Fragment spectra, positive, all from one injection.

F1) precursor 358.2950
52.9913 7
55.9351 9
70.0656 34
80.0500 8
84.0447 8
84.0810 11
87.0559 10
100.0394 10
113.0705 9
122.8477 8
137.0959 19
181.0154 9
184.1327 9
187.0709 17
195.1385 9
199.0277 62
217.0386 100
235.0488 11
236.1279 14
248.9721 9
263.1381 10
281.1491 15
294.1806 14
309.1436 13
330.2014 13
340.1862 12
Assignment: Assigned ions: 195.1385 C12H19O2+, 184.1327 C10H18NO2+, 137.0959 C9H13O+. Tentative composition C20H40NO4+. tR 2.4 min.

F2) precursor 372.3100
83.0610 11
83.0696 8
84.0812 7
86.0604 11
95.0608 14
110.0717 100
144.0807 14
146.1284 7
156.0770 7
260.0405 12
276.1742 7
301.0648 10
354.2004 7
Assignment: Candidate ion formulas, none certain: C21H42NO4+, score 0.53. Under C21H42NO4+: fragment formulas: 144.0807 C10H10N+, 86.0604 C4H8NO+, 84.0812 C5H10N+. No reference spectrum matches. tR 2.4 min.

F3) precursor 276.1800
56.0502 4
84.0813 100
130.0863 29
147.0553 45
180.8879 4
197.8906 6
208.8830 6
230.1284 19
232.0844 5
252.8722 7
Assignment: Reads as inorganic or metal-containing ion. This scan alone may not settle the call. tR 2.4 min.

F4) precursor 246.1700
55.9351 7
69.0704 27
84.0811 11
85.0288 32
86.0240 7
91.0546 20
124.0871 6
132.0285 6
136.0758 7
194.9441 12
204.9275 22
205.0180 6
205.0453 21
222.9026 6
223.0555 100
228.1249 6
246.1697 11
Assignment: Main product ions: 91.0546 C7H7+, 85.0288 C4H5O2+, 69.0704 C5H9+. Tentative composition C12H24NO4+. Some main peaks are unassigned, so the spectrum may be mixed. tR 2.4 min.

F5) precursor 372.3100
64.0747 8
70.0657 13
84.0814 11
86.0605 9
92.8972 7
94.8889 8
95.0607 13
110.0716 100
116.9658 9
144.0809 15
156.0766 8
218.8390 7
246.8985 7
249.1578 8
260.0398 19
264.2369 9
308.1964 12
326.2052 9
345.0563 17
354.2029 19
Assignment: Tentative composition C21H42NO4+. This spectrum alone may not be enough to confirm it. tR 2.4 min.

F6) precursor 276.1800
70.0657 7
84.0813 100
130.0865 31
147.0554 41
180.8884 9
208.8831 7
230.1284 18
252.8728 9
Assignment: Reads as inorganic or metal-containing ion. This scan alone may not settle the call. tR 2.4 min.

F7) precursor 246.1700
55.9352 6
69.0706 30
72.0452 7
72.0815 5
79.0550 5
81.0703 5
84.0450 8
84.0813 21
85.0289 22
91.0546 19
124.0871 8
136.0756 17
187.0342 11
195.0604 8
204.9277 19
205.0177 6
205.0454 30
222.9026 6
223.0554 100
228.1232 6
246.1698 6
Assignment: Tentative composition C12H24NO4+. Some main peaks are unassigned, so the spectrum may be mixed. tR 2.4 min.

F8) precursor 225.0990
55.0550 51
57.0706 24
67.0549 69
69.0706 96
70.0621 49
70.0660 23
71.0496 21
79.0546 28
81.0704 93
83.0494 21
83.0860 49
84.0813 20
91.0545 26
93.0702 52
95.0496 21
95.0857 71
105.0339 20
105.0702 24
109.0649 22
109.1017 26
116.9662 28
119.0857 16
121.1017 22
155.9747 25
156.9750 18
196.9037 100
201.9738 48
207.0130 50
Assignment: Mass differences fit C2H8NO4P to 84.0813. Low-mass fragments fit 95.0857 C7H11+, 93.0702 C7H9+, 81.0704 C6H9+, 69.0706 C5H9+, 67.0549 C5H7+. No formula scored well. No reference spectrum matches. tR 2.4 min.

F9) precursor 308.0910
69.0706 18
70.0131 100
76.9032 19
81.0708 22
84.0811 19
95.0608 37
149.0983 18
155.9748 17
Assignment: Low-mass fragments fit 95.0608 C5H7N2+, 84.0811 C5H10N+, 81.0708 C6H9+, 69.0706 C5H9+. Commonly read as 84.0811 (lysine or pipecolate immonium), though other structures fit. No formula scored well. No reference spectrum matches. tR 2.5 min.

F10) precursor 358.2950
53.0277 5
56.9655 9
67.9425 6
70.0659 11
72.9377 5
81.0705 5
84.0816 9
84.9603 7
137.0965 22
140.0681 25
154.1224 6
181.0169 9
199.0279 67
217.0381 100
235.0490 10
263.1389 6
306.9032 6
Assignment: Tentative composition C20H40NO4+. This scan alone may not settle the call. Some main peaks are unassigned, so the spectrum may be mixed. tR 2.5 min.

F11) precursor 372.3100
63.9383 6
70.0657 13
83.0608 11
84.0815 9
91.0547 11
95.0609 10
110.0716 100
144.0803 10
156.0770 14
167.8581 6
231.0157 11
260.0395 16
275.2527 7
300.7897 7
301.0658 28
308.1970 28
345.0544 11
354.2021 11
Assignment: Tentative composition C21H42NO4+. This spectrum alone may not be enough to confirm it. tR 2.5 min.

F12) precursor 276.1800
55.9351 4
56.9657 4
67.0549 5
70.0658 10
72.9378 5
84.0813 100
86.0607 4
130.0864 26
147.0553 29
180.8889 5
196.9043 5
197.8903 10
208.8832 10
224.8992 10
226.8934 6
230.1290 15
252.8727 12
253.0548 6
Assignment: Reads as inorganic or metal-containing ion. This scan alone may not settle the call. tR 2.5 min.

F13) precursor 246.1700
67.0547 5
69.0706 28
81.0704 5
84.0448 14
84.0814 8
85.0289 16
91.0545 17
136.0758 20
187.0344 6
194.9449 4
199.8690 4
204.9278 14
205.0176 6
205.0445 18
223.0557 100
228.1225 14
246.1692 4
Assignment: Tentative composition C12H24NO4+. Some main peaks are unassigned, so the spectrum may be mixed. tR 2.5 min.

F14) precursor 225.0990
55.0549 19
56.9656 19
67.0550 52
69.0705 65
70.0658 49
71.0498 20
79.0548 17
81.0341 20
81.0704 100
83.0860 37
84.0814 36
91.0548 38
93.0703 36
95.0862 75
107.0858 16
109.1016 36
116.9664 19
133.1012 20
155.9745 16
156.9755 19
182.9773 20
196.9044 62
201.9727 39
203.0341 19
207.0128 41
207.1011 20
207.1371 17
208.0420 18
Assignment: Mass differences fit C2H8NO4P to 84.0814. Low-mass fragments fit 95.0862 C7H11+, 81.0704 C6H9+, 70.0658 C4H8N+, 69.0705 C5H9+, 67.0550 C5H7+. Commonly read as 70.0658 (proline immonium), though other structures fit. No formula scored well. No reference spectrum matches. tR 2.5 min.

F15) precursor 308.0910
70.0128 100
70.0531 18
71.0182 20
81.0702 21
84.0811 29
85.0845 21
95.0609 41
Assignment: Low-mass fragments fit 95.0609 C5H7N2+, 84.0811 C5H10N+, 81.0702 C6H9+. Commonly read as 84.0811 (lysine or pipecolate immonium), though other structures fit. No formula scored well. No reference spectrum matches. tR 2.5 min.

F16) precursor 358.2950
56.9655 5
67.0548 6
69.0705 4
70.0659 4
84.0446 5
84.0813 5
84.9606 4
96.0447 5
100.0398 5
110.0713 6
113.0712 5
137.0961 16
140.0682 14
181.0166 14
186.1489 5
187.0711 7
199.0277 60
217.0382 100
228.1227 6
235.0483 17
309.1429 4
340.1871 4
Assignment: Tentative composition C20H40NO4+. This scan alone may not settle the call. Some main peaks are unassigned, so the spectrum may be mixed. tR 2.5 min.

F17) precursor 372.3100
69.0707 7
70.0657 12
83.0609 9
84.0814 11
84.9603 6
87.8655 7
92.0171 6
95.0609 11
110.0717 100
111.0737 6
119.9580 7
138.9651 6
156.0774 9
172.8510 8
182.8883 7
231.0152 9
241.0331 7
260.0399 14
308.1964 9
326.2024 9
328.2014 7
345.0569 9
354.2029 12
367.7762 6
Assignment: Tentative composition C21H42NO4+. This spectrum alone may not be enough to confirm it. tR 2.5 min.

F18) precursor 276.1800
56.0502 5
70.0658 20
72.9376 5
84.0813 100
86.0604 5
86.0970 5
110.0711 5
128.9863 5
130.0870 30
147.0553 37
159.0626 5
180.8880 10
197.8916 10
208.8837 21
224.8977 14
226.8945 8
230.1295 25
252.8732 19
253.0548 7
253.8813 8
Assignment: Reads as inorganic or metal-containing ion. This scan alone may not settle the call. tR 2.5 min.

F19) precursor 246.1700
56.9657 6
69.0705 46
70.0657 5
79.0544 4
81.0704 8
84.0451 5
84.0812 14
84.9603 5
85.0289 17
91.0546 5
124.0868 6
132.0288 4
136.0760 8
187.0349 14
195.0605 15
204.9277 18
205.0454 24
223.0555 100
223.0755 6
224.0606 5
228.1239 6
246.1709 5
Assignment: Fragment formulas: 85.0289 C4H5O2+, 84.0812 C5H10N+, 81.0704 C6H9+, 69.0705 C5H9+. Tentative composition C12H24NO4+. Some main peaks are unassigned, so the spectrum may be mixed. tR 2.5 min.

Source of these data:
Species: Papio
Instrument: Q Exactive
Preparation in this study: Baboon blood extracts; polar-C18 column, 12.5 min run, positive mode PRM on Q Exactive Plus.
Material: blood
Method: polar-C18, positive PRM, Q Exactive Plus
Data set: Massive UTEP BB Pos PRM 04192019
